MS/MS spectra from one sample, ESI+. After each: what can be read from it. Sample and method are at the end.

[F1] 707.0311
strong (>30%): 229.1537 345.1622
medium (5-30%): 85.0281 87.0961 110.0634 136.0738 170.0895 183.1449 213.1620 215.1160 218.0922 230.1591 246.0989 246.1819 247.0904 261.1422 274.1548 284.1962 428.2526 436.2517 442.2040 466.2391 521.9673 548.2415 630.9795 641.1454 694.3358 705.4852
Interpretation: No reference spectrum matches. Formula: undetermined. Small ions: 85.0281 C4H5O2+. It comes off at 299 s.

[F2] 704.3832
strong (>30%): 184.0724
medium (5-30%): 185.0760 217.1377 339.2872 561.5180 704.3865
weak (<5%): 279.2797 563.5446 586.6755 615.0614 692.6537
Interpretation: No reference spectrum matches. Candidate ion formulas, none certain: C44H51FN3O4+, score 1.00. Top candidate: [M+H]+ of C44H50FN3O4. Assuming C44H51FN3O4+: assigned ions: 279.2797 C18H35N2+, 217.1377 C15H18F+. It comes off at 346 s.

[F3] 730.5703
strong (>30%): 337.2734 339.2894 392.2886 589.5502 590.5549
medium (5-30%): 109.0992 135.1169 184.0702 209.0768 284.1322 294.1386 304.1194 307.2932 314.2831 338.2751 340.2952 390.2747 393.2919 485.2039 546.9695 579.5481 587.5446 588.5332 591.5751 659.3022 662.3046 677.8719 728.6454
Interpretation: Best ion formula, uncertain: C41H81NO7P+. It comes off at 358 s.

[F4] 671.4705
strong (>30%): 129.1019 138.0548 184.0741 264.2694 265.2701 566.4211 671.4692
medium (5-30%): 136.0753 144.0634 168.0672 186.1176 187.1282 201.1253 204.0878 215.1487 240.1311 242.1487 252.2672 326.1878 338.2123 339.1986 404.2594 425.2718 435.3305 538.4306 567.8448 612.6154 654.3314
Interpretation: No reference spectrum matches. Formula: undetermined. Small ions: 138.0548 C7H8NO2+, 136.0753 C8H10NO+, 129.1019 C6H13N2O+. It comes off at 364 s.

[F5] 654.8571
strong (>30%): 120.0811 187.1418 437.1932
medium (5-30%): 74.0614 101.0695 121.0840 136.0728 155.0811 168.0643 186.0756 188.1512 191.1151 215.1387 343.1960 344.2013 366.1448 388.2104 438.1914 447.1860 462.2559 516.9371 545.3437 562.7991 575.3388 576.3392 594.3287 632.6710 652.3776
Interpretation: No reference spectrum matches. Formula: undetermined. Small ions: 155.0811 C7H11N2O2+, 120.0811 C8H10N+. Often a marker: 120.0811 (phenylalanine immonium); isomers are possible. It comes off at 370 s.

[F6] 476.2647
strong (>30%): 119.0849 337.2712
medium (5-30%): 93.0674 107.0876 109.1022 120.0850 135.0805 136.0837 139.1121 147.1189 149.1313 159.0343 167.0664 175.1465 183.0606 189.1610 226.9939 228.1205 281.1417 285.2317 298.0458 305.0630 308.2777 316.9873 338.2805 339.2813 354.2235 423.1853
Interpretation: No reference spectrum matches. Formula: undetermined. Small ions: 139.1121 C9H15O+, 135.0805 C9H11O+, 119.0849 C9H11+. It comes off at 371 s.

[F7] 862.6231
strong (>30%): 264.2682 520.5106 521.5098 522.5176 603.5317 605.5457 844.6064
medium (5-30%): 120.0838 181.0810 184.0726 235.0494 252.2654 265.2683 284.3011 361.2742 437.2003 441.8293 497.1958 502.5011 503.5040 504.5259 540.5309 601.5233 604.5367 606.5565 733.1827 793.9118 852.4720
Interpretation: Ion formula C46H88NO13+; adduct and structure open. This scan alone may not settle the call. It comes off at 390 s.

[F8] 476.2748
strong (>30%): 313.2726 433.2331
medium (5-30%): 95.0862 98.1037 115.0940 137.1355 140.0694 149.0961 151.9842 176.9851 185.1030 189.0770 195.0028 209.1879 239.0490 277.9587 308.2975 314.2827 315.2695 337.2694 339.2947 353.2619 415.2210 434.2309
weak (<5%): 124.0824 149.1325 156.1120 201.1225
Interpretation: Tentatively the lipid LPE 16:0 (C21H44NO7P, [M+Na]+). Estimated probability 0.69. It comes off at 406 s.
Peak assignments: 433.2331 C19H39NaO7P+ (loss of C2H5N) | 415.2210 C19H37NaO6P+ (loss of C2H7NO) | 313.2726 C19H37O3+ | 209.1879 C12H26NaO+ | 195.0028 C3H9NaO6P+ | 149.1325 C11H17+ | 149.0961 C10H13O+ | 95.0862 C7H11+

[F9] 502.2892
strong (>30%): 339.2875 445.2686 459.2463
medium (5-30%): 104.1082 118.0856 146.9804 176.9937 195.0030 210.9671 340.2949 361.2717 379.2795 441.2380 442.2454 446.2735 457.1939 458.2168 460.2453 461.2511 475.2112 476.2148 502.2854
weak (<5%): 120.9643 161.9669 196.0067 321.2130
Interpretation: C23H46NNaO7P+; most likely C23H46NO7P as [M+Na]+. No structure assigned. Likely class: Glycerophospholipids. Estimated probability 0.95. It comes off at 416 s.
Peak assignments: 502.2854 C23H46NNaO7P+ precursor | 459.2463 C21H41NaO7P+ (loss of C2H5N) | 445.2686 C21H43NaO6P+ (loss of C2H3NO) | 441.2380 C21H39NaO6P+ (loss of C2H7NO) | 361.2717 C21H38NaO3+ | 339.2875 C19H40NaO3+ | 195.0030 C3H9NaO6P+ | 118.0856 C5H12NO2+

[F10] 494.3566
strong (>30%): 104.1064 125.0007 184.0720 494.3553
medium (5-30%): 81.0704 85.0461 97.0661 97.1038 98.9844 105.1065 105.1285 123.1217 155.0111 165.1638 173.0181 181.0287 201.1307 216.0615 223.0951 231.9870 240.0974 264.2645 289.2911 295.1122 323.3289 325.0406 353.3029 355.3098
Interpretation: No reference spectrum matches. Formula: undetermined. Small ions: 165.1638 C12H21+, 104.1064 C5H14NO+, 81.0704 C6H9+. Often a marker: 104.1064 (choline); isomers are possible. It comes off at 434 s.

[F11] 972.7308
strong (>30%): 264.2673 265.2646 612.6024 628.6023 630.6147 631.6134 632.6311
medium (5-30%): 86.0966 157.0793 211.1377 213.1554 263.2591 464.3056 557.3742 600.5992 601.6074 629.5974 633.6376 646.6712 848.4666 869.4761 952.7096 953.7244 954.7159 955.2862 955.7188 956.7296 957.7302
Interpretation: Ion formula C54H102NO13+; adduct and structure open. It comes off at 436 s.

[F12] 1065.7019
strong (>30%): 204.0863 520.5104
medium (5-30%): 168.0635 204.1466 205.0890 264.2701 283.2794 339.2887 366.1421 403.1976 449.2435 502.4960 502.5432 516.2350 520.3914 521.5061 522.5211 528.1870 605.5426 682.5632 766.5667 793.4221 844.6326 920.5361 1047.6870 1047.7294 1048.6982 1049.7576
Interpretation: C54H101N2O18+; most likely C54H100N2O18 as [M+H]+. No structure assigned. It comes off at 444 s.

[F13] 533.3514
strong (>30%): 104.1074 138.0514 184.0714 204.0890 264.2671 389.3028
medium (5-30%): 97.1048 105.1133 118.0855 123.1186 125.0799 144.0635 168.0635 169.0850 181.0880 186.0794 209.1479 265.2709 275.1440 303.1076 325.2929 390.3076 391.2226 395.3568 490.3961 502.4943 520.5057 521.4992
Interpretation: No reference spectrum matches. Formula: undetermined. Small ions: 118.0855 C5H12NO2+, 104.1074 C5H14NO+. Often a marker: 104.1074 (choline); isomers are possible. It comes off at 472 s.

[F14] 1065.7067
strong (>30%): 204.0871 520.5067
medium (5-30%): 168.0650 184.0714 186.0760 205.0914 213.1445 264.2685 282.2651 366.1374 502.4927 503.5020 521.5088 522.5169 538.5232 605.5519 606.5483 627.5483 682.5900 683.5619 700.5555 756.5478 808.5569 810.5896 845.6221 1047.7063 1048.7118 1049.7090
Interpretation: Best ion formula, uncertain: C54H101N2O18+. This scan alone may not settle the call. It comes off at 474 s.

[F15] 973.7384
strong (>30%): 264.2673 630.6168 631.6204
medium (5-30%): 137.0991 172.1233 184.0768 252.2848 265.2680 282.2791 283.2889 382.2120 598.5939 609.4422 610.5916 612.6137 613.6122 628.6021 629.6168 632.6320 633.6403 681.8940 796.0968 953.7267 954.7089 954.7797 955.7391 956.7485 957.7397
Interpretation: Likely the lipid Hex2Cer 42:2;O2 (C54H101NO13, [M+H]+). What was isolated is the M+1 isotope of that ion. Estimated probability 0.81. It comes off at 486 s.

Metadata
Species: Homo sapiens
Acquired on: maXis
Study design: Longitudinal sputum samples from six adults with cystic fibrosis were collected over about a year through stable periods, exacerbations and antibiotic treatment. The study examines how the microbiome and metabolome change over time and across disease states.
Sample metadata: extract: ethyl acetate and methanol; clinical group: cystic fibrosis; material: sputum; method: Bruker maXis Impact II, C18 reversed-phase LC-MS/MS
Title: Longitudinal CF Sputum Samples
Keywords: Cystic Fibrosis
MassIVE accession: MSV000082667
